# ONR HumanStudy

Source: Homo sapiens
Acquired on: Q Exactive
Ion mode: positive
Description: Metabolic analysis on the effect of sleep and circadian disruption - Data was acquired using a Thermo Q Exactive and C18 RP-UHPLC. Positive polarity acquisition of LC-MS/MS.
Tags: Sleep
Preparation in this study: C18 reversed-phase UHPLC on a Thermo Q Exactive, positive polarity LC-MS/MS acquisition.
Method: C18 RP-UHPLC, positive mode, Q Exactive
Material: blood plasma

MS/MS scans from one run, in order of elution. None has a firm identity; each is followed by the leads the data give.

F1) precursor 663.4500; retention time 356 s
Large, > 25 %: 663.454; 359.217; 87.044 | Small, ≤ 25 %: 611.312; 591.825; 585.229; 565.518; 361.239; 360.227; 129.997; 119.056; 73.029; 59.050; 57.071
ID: Low-mass fragments fit 87.044 C4H7O2+, 73.029 C3H5O2+, 59.050 C3H7O+.

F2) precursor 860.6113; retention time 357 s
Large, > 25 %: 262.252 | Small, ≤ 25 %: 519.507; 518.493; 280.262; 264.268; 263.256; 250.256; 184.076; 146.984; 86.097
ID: A weak lead: Hex2Cer 34:2;O2, C46H85NO13, [M+H]+.
Annotated peaks: m/z 184.076 C12H10NO+ | m/z 262.252 C18H32N+ | m/z 264.268 C18H34N+ | m/z 280.262 C18H34NO+ | m/z 518.493 C34H64NO2+

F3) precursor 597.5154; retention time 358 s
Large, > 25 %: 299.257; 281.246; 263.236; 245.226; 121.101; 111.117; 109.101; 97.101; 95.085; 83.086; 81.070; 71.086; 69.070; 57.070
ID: Low-mass fragments fit 121.101 C9H13+, 111.117 C8H15+, 109.101 C8H13+, 97.101 C7H13+, 95.085 C7H11+, 83.086 C6H11+, 81.070 C6H9+, 71.086 C5H11+, 69.070 C5H9+, 57.070 C4H9+.

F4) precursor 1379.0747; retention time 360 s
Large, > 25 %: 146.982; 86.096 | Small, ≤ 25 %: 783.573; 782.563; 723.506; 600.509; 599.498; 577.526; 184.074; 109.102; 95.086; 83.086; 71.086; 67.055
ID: Low-mass fragments fit 95.086 C7H11+, 86.096 C5H12N+, 83.086 C6H11+.

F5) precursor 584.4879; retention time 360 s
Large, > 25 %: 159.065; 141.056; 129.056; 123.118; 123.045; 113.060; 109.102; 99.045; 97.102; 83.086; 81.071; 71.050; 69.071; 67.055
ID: Formula candidates: C34H66NO6+ (71% of fragment height). If C34H66NO6+: fragment formulas: 159.065 C7H11O4+, 123.118 C9H15+, 113.060 C6H9O2+, 97.102 C7H13+, 83.086 C6H11+, 81.071 C6H9+, 71.050 C4H7O+, 69.071 C5H9+, 67.055 C5H7+.

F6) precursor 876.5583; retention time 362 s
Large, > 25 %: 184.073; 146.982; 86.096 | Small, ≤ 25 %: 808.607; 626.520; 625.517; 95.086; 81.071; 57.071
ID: Low-mass fragments fit 95.086 C7H11+, 86.096 C5H12N+, 81.071 C6H9+.

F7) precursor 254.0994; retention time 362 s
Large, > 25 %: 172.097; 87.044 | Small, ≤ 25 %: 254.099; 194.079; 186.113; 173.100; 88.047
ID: Tentatively 2-[acetyl(2-acetyloxyethyl)amino]ethyl acetate, CC(=O)OCCN(CCOC(C)=O)C(C)=O (C10H17NO5, [M+Na]+). Class: Carboxylic acids and derivatives.
Ranked candidates for C10H17NO5 [M+Na]+: 2-[acetyl(2-acetyloxyethyl)amino]ethyl acetate, CC(=O)OCCN(CCOC(C)=O)C(C)=O 0.64 | not listed 0.36
Annotated peaks: m/z 87.044 C4H7O2+ | m/z 172.097 C8H14NO3+ (C2H3NaO2 lost) | m/z 186.113 C9H16NO3+ (CHNaO2 lost) | m/z 194.079 C8H13NNaO3+ (C2H4O2 lost) | m/z 254.099 precursor

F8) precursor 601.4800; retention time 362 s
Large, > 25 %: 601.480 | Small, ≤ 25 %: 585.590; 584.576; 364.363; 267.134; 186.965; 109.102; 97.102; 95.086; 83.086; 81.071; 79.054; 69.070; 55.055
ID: The ion is C36H66NaO5+. This ion alone may not settle the call.

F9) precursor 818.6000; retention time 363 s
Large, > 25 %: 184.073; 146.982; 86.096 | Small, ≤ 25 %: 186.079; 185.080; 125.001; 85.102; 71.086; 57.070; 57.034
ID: Low-mass fragments fit 86.096 C5H12N+, 85.102 C6H13+, 71.086 C5H11+, 57.070 C4H9+.

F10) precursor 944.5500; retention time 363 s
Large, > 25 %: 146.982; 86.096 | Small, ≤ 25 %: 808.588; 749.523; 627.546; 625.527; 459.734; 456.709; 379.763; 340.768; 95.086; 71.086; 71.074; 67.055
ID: Low-mass fragments fit 95.086 C7H11+, 86.096 C5H12N+, 67.055 C5H7+. Possible markers: 86.096 (leucine or isoleucine immonium).

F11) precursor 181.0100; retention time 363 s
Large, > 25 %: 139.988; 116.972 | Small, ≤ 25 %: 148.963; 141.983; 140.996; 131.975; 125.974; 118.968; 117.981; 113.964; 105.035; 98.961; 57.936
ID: Likely inorganic or metal-containing ion.

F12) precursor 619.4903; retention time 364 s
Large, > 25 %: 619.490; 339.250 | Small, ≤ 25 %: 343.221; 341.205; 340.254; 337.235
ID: Ion formula probably C36H68NaO6+.
Annotated peaks: m/z 337.235 C18H34NaO4+ | m/z 339.250 C18H36NaO4+ | m/z 619.490 precursor

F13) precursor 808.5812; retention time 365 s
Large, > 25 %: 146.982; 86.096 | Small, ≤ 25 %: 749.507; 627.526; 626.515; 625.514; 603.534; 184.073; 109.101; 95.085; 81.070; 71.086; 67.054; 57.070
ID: C44H84NNaO8P+; most likely C44H84NO8P as [M+Na]+. No structure assigned. Class: Glycerophospholipids.
Annotated peaks: m/z 57.070 C4H9+ | m/z 67.054 C5H7+ | m/z 71.086 C5H11+ | m/z 81.070 C6H9+ | m/z 86.096 C5H12N+ | m/z 95.085 C7H11+ | m/z 109.101 C8H13+ | m/z 146.982 C2H5NaO4P+ | m/z 749.507 C41H75NaO8P+ (C3H9N lost)

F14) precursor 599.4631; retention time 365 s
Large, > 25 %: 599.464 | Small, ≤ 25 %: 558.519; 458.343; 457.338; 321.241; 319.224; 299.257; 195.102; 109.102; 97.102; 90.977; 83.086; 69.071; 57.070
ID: Ion formula probably C36H64NaO5+.
Annotated peaks: m/z 57.070 C4H9+ | m/z 69.071 C5H9+ | m/z 83.086 C6H11+ | m/z 109.102 C8H13+ | m/z 195.102 C11H15O3+ | m/z 299.257 C18H35O3+ | m/z 319.224 C18H32NaO3+ | m/z 599.464 precursor

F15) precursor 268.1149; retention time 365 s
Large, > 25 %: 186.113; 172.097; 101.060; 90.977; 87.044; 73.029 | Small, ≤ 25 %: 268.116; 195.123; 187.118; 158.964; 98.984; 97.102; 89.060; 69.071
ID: Low-mass fragments fit 97.102 C7H13+, 89.060 C4H9O2+, 87.044 C4H7O2+, 73.029 C3H5O2+, 69.071 C5H9+. Possible markers: 89.060 (polyethylene glycol unit).

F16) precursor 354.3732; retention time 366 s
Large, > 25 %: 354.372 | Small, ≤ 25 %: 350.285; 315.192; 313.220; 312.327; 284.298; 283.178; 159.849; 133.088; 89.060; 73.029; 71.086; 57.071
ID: Ion formula probably C23H48NO+. A better scan would help confirm this.

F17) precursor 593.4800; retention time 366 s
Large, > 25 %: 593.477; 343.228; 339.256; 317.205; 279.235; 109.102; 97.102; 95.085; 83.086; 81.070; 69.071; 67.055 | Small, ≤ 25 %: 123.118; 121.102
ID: Low-mass fragments fit 95.085 C7H11+, 83.086 C6H11+, 81.070 C6H9+, 69.071 C5H9+, 67.055 C5H7+.

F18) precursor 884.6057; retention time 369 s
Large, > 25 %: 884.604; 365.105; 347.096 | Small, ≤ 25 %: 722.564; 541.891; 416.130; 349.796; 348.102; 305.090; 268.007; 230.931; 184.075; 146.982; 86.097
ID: Likely the lipid Hex2Cer 34:1;O2 (C46H87NO13, [M+Na]+).
Annotated peaks: m/z 86.097 C5H12N+ | m/z 184.075 C12H10NO+ | m/z 305.090 C15H15NO6+• | m/z 365.105 C12H22NaO11+ | m/z 884.604 precursor

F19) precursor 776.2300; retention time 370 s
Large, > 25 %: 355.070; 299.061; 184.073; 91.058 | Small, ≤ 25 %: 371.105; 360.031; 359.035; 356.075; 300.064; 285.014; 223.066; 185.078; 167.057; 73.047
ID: Likely siloxane background ion.

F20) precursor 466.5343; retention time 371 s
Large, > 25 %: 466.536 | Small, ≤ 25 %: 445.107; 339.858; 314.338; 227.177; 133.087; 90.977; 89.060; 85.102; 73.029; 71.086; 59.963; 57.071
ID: Ion formula probably C32H68N+.

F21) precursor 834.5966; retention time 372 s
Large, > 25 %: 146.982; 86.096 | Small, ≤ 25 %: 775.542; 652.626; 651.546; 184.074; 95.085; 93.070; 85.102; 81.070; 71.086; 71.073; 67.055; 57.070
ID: C46H86NNaO8P+; most likely C46H86NO8P as [M+Na]+. No structure assigned. Class: Glycerophospholipids.
Annotated peaks: m/z 57.070 C4H9+ | m/z 67.055 C5H7+ | m/z 71.086 C5H11+ | m/z 81.070 C6H9+ | m/z 86.096 C5H12N+ | m/z 93.070 C7H9+ | m/z 95.085 C7H11+ | m/z 146.982 C2H5NaO4P+ | m/z 652.626 C41H82NO4+

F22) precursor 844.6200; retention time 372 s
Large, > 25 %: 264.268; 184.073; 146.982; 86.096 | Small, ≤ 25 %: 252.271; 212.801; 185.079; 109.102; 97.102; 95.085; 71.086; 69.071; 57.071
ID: A weak lead: PC O-42:8, C50H86NO7P, [M+H]+.
Annotated peaks: m/z 57.071 C4H9+ | m/z 69.071 C5H9+ | m/z 71.086 C5H11+ | m/z 86.096 C5H12N+ | m/z 95.085 C7H11+ | m/z 97.102 C7H13+ | m/z 109.102 C8H13+ | m/z 184.073 C5H15NO4P+ | m/z 264.268 C18H34N+

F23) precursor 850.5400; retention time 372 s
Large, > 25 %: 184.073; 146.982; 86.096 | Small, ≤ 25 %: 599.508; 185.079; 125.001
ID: Ion formula probably C48H78NNaO8P+. This ion alone may not settle the call.
Annotated peaks: m/z 86.096 C5H12N+ | m/z 146.982 C2H5NaO4P+

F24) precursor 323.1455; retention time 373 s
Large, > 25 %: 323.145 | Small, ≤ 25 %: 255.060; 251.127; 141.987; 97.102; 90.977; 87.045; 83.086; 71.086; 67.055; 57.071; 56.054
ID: Low-mass fragments fit 97.102 C7H13+, 87.045 C4H7O2+, 83.086 C6H11+, 71.086 C5H11+, 67.055 C5H7+, 57.071 C4H9+.

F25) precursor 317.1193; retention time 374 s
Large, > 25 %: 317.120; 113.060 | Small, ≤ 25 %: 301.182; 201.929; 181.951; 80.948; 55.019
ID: Ion formula probably C12H22NaO8+. This ion alone may not settle the call.
Annotated peaks: m/z 55.019 C3H3O+ | m/z 113.060 C6H9O2+ | m/z 317.120 precursor

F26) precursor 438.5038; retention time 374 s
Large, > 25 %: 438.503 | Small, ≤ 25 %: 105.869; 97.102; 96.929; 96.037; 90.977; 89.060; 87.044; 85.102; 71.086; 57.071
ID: Ion formula probably C30H64N+. A better scan would help confirm this.

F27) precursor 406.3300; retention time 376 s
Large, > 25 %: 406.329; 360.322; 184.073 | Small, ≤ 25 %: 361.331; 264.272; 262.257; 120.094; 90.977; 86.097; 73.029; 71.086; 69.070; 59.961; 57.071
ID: Low-mass fragments fit 86.097 C5H12N+, 71.086 C5H11+, 69.070 C5H9+, 57.071 C4H9+.

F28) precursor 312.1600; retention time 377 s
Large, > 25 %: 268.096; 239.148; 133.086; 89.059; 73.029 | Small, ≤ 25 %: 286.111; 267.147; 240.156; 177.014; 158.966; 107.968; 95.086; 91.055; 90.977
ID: Low-mass fragments fit 133.086 C6H13O3+, 89.059 C4H9O2+, 73.029 C3H5O2+. Possible markers: 133.086 (polyethylene glycol unit), 89.059 (polyethylene glycol unit).

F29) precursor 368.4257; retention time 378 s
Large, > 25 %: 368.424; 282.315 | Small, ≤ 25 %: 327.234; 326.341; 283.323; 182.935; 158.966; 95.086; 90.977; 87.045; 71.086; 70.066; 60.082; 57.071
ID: Ion formula probably C25H54N+. A better scan would help confirm this.
